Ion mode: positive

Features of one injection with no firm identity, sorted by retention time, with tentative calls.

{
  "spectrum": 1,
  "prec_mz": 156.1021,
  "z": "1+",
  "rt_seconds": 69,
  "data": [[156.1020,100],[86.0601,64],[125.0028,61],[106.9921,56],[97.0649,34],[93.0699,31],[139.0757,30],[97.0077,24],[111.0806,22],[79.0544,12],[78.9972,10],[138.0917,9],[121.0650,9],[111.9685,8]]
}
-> Ion C8H14NO2+, likely [M+H]+ of C8H13NO2; structure open. Confidence 0.75.
Assigned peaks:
79.0544 C6H7+ (C2H7NO2 lost)
86.0601 C4H8NO+ (C4H6O lost)
93.0699 C7H9+ (CH5NO2 lost)
97.0649 C6H9O+ (C2H5NO lost)
111.0806 C7H11O+ (CH3NO lost)
121.0650 C8H9O+ (H2O + NH3 lost)
138.0917 C8H12NO+ (H2O lost)
139.0757 C8H11O2+ (NH3 lost)
156.1020 C8H14NO2+ (precursor)

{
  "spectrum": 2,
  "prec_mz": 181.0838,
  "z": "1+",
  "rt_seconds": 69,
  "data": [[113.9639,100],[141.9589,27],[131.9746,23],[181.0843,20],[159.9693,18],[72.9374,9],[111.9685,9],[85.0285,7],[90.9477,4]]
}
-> Composition C8H14NaO3+; not identified further. This ion alone may not settle the call. Much of the strong signal is not assigned to this ion.

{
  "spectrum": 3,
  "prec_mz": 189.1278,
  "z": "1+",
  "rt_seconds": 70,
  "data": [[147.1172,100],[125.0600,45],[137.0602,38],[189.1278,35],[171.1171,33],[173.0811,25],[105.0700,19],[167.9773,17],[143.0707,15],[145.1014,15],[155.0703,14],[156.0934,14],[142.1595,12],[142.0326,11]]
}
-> Composition C13H17O+; not identified further. A better scan would help confirm this. Much of the strong signal is not assigned to this ion.

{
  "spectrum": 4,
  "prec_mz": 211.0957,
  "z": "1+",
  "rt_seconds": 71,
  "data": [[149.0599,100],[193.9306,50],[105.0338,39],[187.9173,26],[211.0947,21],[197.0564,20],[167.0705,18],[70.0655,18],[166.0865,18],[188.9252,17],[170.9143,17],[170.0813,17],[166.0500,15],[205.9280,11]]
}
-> Low-mass fragments fit 170.0813 C8H12NO3+, 166.0865 C9H12NO2+, 70.0655 C4H8N+.

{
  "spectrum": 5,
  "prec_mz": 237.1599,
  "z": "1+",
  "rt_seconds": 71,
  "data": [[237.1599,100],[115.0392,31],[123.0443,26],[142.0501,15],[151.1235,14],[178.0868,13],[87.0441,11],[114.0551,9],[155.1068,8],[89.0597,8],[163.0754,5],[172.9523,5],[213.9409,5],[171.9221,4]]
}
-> Best ion formula, uncertain: C13H21N2O2+. Confidence 0.51.
Assigned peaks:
87.0441 C4H7O2+
114.0551 C5H8NO2+
123.0443 C7H7O2+
151.1235 C9H15N2+ (C4H6O2 lost)
155.1068 C9H15O2+ (C4H6N2 lost)
163.0754 C10H11O2+ (C3H10N2 lost)
178.0868 C10H12NO2+ (C3H9N lost)
237.1599 C13H21N2O2+ (precursor)

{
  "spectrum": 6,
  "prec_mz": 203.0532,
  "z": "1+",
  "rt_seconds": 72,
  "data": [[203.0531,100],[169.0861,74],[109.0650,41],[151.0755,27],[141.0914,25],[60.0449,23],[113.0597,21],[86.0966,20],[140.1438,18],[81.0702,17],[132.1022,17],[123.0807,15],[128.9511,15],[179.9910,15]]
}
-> Low-mass fragments fit 113.0597 C6H9O2+, 60.0449 C2H6NO+.

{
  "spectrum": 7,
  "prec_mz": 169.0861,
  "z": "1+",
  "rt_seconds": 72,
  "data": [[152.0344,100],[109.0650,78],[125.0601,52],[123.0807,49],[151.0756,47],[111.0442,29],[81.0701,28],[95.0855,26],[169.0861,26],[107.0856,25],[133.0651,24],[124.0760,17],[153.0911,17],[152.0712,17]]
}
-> Ion C9H13O3+, likely [M+H]+ of C9H12O3; structure open. Confidence 0.94.
Assigned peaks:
81.0701 C6H9+ (C3H4O3 lost)
95.0855 C7H11+ (C2H2O3 lost)
107.0856 C8H11+ (CH2O3 lost)
109.0650 C7H9O+ (C2H4O2 lost)
111.0442 C6H7O2+ (C3H6O lost)
123.0807 C8H11O+ (CH2O2 lost)
125.0601 C7H9O2+ (C2H4O lost)
133.0651 C9H9O+ (2 H2O lost)
151.0756 C9H11O2+ (H2O lost)
169.0861 C9H13O3+ (precursor)

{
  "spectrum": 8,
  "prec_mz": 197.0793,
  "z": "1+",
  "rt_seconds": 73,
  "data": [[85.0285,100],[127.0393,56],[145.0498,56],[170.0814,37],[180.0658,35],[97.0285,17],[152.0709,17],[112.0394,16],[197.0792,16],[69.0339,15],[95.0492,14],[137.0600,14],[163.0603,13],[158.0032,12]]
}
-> Low-mass fragments fit 152.0709 C8H10NO2+, 145.0498 C6H9O4+, 137.0600 C8H9O2+, 127.0393 C6H7O3+, 97.0285 C5H5O2+, 95.0492 C6H7O+, 85.0285 C4H5O2+, 69.0339 C4H5O+.

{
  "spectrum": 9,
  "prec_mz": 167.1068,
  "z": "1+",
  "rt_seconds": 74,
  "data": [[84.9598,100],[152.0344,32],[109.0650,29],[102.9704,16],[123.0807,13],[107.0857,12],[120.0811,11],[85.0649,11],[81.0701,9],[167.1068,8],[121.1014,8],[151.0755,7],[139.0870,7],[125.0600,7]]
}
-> Losses from the precursor: C2H4O2 to 107.0857. Low-mass fragments fit 139.0870 C7H11N2O+, 125.0600 C7H9O2+, 123.0807 C8H11O+, 121.1014 C9H13+, 120.0811 C8H10N+, 109.0650 C7H9O+, 107.0857 C8H11+, 85.0649 C5H9O+, 81.0701 C6H9+.

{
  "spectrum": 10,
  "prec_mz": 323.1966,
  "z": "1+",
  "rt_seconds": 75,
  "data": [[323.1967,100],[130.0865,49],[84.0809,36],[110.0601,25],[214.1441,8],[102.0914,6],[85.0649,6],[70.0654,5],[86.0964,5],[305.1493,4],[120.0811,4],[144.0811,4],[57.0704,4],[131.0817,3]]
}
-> Best ion formula, uncertain: C17H27N2O4+. Confidence 0.73.
Assigned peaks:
57.0704 C4H9+
70.0654 C4H8N+
84.0809 C5H10N+
85.0649 C5H9O+
86.0964 C5H12N+
102.0914 C5H12NO+
110.0601 C6H8NO+
120.0811 C8H10N+
130.0865 C6H12NO2+
131.0817 C5H11N2O2+
144.0811 C10H10N+
214.1441 C11H20NO3+
323.1967 C17H27N2O4+ (precursor)

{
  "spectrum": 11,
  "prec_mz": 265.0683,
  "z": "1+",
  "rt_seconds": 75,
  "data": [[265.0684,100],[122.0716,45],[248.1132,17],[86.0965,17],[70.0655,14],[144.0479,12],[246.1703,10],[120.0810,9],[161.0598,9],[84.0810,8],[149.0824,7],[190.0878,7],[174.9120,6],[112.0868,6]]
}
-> Low-mass fragments fit 122.0716 C6H8N3+, 112.0868 C5H10N3+, 86.0965 C5H12N+, 84.0810 C5H10N+, 70.0655 C4H8N+.

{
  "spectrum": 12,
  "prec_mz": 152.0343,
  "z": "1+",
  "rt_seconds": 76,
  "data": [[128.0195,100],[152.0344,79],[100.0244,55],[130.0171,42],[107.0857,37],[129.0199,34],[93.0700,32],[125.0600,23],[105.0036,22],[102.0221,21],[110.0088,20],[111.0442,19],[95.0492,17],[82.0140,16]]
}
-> Not annotated.

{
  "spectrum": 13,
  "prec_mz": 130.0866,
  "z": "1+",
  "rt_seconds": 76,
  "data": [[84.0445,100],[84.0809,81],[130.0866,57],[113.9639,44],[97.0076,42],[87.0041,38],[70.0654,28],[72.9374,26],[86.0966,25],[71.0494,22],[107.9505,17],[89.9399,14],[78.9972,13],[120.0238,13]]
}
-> Ion C6H12NO2+, likely [M+H]+ of C6H11NO2; structure open. Confidence 0.81.
Assigned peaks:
70.0654 C4H8N+ (C2H4O2 lost)
71.0494 C4H7O+ (C2H5NO lost)
84.0445 C4H6NO+ (C2H6O lost)
84.0809 C5H10N+ (CH2O2 lost)
86.0966 C5H12N+ (CO2 lost)
130.0866 C6H12NO2+ (precursor)

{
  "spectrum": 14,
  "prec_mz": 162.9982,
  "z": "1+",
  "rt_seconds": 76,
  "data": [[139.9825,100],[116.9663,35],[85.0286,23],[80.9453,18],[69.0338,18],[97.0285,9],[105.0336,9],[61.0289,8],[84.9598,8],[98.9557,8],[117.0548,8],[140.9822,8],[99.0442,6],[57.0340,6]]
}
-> Likely inorganic or metal-containing ion. A better scan would help confirm this. Confidence 0.78.

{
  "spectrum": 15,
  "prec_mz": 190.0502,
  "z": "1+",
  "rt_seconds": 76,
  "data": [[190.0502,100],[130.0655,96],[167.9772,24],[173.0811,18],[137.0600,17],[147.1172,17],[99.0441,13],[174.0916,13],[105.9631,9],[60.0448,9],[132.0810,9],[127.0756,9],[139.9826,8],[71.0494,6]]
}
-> Composition C10H8NO3+; not identified further. A better scan would help confirm this.

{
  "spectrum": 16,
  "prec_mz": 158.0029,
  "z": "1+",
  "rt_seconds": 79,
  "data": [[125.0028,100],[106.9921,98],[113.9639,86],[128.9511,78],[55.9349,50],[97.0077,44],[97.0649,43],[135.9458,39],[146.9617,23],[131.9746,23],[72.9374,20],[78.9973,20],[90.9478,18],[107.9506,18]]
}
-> Probably not a sample metabolite as such: iron adduct ion, FeC5H10O2+. Confidence 0.97.

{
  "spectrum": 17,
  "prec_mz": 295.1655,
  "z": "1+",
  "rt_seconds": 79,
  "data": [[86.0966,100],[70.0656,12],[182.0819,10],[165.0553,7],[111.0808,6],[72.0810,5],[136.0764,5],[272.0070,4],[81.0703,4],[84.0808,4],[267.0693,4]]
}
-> [M+H]+ of C15H22N2O4; a weak lead is H-Leu-Tyr-OH, CC(C)CC(N)C(=O)NC(Cc1ccc(O)cc1)C(=O)O or something close to it. Likely class: Carboxylic acids and derivatives. Confidence 0.62.
Assigned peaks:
70.0656 C4H8N+
72.0810 C4H10N+
81.0703 C6H9+
84.0808 C5H10N+
86.0966 C5H12N+
111.0808 C7H11O+
136.0764 C8H10NO+
165.0553 C9H9O3+
182.0819 C9H12NO3+
Structure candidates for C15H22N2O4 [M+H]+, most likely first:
H-Leu-Tyr-OH, CC(C)CC(N)C(=O)NC(Cc1ccc(O)cc1)C(=O)O 0.62
Ile-Tyr, CCC(C)C(N)C(=O)NC(Cc1ccc(O)cc1)C(=O)O 0.11
something else 0.27

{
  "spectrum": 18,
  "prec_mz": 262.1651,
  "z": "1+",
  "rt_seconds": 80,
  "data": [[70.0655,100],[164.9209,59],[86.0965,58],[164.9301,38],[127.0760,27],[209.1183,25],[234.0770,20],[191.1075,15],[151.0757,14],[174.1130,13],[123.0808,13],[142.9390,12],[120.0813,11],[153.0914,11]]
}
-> Best ion formula, uncertain: C12H24NO5+. Confidence 0.81.
Assigned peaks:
123.0808 C8H11O+
127.0760 C7H11O2+
151.0757 C9H11O2+
153.0914 C9H13O2+
174.1130 C8H16NO3+ (C4H8O2 lost)
191.1075 C12H15O2+ (H9NO3 lost)
209.1183 C12H17O3+ (2 H2O + NH3 lost)

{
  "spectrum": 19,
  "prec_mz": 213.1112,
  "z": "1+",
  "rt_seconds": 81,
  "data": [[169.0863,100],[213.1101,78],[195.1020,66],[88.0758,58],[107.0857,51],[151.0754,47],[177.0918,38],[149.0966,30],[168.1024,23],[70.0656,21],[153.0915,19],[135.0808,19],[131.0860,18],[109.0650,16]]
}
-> Losses from the precursor: H2O to 195.1020. Low-mass fragments fit 169.0863 C9H13O3+, 168.1024 C9H14NO2+, 153.0915 C9H13O2+, 149.0966 C10H13O+, 135.0808 C9H11O+, 109.0650 C7H9O+, 107.0857 C8H11+, 88.0758 C4H10NO+, 70.0656 C4H8N+.

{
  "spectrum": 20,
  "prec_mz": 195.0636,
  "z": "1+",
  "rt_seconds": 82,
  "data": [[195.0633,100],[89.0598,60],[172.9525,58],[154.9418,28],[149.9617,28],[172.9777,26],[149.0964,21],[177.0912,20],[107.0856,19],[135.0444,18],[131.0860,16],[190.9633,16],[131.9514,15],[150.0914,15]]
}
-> Low-mass fragments fit 107.0856 C8H11+, 89.0598 C4H9O2+.

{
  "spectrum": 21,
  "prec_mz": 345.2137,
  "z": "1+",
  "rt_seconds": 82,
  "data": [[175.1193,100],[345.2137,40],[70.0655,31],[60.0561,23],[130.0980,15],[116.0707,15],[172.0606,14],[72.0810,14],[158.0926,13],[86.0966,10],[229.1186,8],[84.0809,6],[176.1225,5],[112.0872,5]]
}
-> Best ion formula, uncertain: C15H29N4O5+. Confidence 0.66.
Assigned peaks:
70.0655 C4H8N+
72.0810 C4H10N+
84.0809 C5H10N+
86.0966 C5H12N+
112.0872 C5H10N3+
116.0707 C5H10NO2+
130.0980 C5H12N3O+
158.0926 C6H12N3O2+
172.0606 C7H10NO4+
175.1193 C6H15N4O2+
229.1186 C10H17N2O4+
345.2137 C15H29N4O5+ (precursor)
Structure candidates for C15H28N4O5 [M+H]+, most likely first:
N=C(N)NCCCC(NC(=O)CCCCCCCC(=O)O)C(=O)O (in silico) 0.14
something else 0.86

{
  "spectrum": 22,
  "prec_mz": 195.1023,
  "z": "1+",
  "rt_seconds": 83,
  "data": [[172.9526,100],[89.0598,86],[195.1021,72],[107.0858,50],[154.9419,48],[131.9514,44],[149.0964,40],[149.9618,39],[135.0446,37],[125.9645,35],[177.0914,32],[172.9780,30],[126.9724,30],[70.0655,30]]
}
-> Losses from the precursor: H2O to 177.0914, CH2O2 to 149.0964. Low-mass fragments fit 149.0964 C10H13O+, 107.0858 C8H11+, 89.0598 C4H9O2+, 70.0655 C4H8N+.

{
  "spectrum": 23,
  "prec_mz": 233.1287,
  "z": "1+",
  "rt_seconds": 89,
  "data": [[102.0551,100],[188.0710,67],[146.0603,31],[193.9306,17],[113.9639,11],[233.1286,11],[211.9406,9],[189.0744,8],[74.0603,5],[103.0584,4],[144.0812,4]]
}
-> [M+H]+ of C13H16N2O2, probably 2-(dimethylamino)-3-(1H-indol-3-yl)propanoic acid, CN(C)C(Cc1c[nH]c2ccccc12)C(=O)O. Likely class: Indoles and derivatives. Confidence 0.71.
Assigned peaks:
74.0603 C3H8NO+
102.0551 C4H8NO2+ (piece *C(C(=O)O)N(C)C)
144.0812 C10H10N+ (C3H7NO2 lost)
146.0603 C9H8NO+ (C4H9NO lost)
188.0710 C11H10NO2+ (C2H7N lost)
233.1286 C13H17N2O2+ (precursor)
Structure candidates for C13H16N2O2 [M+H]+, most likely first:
2-(dimethylamino)-3-(1H-indol-3-yl)propanoic acid, CN(C)C(Cc1c[nH]c2ccccc12)C(=O)O 0.71
something else 0.29

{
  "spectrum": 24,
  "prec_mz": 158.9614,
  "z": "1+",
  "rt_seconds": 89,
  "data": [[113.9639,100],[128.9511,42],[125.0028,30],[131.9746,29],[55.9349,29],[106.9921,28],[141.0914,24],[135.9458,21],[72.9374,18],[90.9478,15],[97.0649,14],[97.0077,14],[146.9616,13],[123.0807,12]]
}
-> Likely inorganic or metal-containing ion. Confidence 0.80.

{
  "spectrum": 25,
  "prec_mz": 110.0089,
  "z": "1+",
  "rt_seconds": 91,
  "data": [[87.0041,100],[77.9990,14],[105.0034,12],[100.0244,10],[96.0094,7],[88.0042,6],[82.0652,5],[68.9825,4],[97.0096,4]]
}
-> Probably not a sample metabolite as such: magnesium adduct ion, MgC3H4NO2+. Confidence 0.94.

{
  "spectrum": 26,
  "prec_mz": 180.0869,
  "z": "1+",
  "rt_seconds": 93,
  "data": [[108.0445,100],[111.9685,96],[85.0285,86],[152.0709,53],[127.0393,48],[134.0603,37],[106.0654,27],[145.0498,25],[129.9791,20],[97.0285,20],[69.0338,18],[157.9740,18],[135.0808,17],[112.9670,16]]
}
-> Composition C6H14NO5+; not identified further. Much of the strong signal is not assigned to this ion.

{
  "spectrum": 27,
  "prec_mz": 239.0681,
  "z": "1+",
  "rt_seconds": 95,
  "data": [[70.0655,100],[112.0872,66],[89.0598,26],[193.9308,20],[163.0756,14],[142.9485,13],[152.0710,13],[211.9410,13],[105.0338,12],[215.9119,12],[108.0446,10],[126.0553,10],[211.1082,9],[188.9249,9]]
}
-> Low-mass fragments fit 152.0710 C8H10NO2+, 126.0553 C6H8NO2+, 112.0872 C5H10N3+, 108.0446 C6H6NO+, 89.0598 C4H9O2+, 70.0655 C4H8N+.

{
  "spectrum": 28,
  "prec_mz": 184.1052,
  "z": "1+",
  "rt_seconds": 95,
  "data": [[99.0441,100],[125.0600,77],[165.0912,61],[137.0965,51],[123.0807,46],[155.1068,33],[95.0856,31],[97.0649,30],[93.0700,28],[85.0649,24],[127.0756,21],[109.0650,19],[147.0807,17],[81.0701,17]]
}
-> Ion C10H15O3+, likely [M+H]+ of C10H14O3; structure open. What was isolated is the M+1 isotope of that ion. Confidence 0.79.

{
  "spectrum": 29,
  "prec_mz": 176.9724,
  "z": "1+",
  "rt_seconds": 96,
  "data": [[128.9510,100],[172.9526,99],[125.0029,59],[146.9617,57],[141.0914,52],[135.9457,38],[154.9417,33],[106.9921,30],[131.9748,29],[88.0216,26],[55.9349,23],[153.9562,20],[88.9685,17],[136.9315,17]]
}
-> Likely inorganic or metal-containing ion. Confidence 0.80.
